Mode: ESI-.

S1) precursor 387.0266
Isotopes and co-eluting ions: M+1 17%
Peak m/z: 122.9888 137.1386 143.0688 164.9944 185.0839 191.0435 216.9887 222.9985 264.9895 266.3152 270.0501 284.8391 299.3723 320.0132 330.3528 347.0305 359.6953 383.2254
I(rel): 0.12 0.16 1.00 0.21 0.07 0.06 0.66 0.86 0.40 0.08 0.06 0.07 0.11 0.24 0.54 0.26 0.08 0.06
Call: Candidate ion formulas, none certain: C15H10F3N2O5S- 0.32. Eluted at 28.0 min. CE 20.

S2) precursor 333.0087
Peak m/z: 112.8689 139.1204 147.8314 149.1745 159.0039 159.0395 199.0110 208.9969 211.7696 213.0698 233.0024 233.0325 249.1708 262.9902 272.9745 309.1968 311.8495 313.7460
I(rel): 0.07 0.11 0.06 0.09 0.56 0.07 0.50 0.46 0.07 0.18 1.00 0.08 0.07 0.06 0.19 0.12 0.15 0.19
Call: Candidate ion formulas, none certain: C12H8ClF2N2O5- 0.11. Eluted at 28.3 min. CE 20.

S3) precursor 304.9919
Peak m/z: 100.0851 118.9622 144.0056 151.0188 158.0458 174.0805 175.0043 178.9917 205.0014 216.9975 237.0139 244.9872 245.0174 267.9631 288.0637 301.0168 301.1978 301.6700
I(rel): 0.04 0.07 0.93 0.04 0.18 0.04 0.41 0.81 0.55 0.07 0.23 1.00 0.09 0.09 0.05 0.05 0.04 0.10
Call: Candidate ion formulas, none certain: C9H9N2O6S2- 0.13. Eluted at 28.4 min. CE 20.

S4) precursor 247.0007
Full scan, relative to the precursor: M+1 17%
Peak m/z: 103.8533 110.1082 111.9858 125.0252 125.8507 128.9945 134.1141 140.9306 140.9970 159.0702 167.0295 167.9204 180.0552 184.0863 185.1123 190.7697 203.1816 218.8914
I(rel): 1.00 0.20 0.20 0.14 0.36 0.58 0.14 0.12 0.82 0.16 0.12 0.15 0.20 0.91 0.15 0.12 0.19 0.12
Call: Not annotated. Eluted at 28.4 min. CE 40.

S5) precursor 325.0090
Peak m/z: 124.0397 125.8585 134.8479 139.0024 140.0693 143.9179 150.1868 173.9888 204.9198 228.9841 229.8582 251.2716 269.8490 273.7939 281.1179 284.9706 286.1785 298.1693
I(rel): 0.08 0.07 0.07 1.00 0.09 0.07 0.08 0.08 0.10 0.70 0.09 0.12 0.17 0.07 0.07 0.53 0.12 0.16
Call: Best ion formula, uncertain: C10H14ClN2O4S2-. Eluted at 28.5 min. CE 20.

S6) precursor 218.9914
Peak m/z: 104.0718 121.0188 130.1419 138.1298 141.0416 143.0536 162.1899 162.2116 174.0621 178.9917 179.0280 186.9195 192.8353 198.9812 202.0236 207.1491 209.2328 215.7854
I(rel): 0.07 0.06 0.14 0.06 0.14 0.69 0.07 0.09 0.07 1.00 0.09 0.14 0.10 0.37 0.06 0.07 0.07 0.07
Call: No confident match or formula. Eluted at 28.6 min. CE 20.

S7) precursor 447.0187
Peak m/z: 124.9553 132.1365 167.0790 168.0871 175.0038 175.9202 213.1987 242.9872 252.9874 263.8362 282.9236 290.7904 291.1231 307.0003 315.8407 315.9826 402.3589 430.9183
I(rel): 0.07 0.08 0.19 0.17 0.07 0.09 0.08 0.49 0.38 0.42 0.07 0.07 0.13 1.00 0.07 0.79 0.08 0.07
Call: Candidate ion formulas, none certain: C17H17Cl2N2O6S- 0.34. Eluted at 28.7 min. CE 40.

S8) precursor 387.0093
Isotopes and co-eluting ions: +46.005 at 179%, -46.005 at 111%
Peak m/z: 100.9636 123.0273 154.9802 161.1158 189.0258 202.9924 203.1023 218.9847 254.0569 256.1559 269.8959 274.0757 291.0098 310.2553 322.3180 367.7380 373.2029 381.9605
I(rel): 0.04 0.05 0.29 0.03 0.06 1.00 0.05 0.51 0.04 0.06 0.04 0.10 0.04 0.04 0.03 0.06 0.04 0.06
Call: Candidate ion formulas, none certain: C14H13Cl2N4O3S- 0.18. Eluted at 29.0 min. CE 40.

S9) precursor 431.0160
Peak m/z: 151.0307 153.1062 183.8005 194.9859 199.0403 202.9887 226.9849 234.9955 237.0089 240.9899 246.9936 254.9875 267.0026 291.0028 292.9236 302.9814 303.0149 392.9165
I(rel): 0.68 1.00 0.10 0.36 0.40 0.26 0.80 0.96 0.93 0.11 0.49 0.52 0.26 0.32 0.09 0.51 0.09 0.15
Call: Unassigned. Eluted at 29.1 min. CE 40.

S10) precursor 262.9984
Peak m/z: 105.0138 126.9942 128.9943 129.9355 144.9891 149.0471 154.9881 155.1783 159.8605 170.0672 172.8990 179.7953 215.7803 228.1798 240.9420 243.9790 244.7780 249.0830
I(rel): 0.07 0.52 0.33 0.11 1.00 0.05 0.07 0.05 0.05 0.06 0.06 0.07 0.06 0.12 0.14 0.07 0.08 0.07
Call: Candidate ion formulas, none certain: C7H7N2O7S- 0.40. Eluted at 29.2 min. CE 40.

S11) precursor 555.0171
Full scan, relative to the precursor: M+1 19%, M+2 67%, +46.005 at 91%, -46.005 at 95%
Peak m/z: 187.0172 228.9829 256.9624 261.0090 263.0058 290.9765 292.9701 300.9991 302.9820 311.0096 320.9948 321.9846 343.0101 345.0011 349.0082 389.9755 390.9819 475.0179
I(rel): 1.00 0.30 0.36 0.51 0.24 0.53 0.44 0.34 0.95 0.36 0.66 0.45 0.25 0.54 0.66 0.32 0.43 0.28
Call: Candidate ion formulas, none certain: C15H17N4O15P2- 0.52. Eluted at 29.6 min. CE 40.

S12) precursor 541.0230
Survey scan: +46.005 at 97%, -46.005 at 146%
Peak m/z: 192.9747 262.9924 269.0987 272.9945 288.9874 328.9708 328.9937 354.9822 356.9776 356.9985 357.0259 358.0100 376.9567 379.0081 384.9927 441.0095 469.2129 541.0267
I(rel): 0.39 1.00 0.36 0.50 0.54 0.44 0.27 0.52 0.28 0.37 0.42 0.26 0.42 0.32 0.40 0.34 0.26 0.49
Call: Candidate ion formulas, none certain: C20H17N2O12S2- 0.17. Eluted at 29.8 min. CE 20.

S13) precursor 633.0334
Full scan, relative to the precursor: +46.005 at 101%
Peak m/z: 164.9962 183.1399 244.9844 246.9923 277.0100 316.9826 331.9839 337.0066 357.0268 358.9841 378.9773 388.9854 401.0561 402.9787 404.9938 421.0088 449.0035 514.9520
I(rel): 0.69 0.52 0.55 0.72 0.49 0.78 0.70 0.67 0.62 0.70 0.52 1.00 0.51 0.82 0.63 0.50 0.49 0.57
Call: Candidate ion formulas, none certain: C13H23N4O21P2- 0.11. Eluted at 29.8 min. CE 40.

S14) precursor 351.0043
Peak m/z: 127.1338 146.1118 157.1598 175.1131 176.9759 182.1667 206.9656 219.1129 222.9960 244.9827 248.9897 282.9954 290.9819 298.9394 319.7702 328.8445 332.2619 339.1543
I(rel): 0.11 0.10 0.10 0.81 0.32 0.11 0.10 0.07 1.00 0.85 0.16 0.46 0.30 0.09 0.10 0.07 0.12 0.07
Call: Mass differences fit C2H4O2 to 290.9819. Eluted at 29.9 min. CE 20.

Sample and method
Instrument: Agilent 6560 Ion Mobility
Preparation in this study: Cell lysis, methanol protein precipitation, MTBE liquid-liquid extraction with SPLASH LIPIDOMIX; hydrophobic phase analysed by reversed-phase LC-MS (Hypersil GOLD aQ) on Agilent 6560 ion mobility, negative mode.
Run details: run type: pooled QC; method: negative mode, DDA, reversed phase lipidomics; material: Kidney; chromatography: Reversed phase; Thermo Hypersil GOLD aQ (100 x 2.1mm,1.9um)
Study: Hypertonic stress promotes intracellular lipid accumulation via glutamine anaplerosis
